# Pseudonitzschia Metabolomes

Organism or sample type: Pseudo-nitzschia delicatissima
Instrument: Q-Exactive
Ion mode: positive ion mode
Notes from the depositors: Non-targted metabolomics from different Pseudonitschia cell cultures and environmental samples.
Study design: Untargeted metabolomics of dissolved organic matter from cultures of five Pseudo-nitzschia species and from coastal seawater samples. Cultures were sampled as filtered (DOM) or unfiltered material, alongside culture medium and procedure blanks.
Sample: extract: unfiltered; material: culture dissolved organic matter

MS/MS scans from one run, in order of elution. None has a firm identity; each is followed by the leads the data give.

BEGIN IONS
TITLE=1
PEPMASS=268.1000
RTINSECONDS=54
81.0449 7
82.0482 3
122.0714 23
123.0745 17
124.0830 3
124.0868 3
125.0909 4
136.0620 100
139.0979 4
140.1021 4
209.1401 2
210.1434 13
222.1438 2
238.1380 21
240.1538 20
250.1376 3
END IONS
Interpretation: Small ions: 81.0449 C4H5N2+.

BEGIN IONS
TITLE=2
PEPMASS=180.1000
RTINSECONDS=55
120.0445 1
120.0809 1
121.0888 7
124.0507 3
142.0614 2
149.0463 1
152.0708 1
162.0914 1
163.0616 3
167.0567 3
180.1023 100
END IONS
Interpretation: Likely formula C10H13NO2 ([M+H]+, ion C10H14NO2+).

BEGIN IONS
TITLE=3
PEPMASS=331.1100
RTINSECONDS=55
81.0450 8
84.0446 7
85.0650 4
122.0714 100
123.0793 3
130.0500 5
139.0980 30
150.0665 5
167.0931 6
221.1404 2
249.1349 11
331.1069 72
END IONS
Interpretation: Small ions: 122.0714 C6H8N3+, 84.0446 C4H6NO+, 81.0450 C4H5N2+.
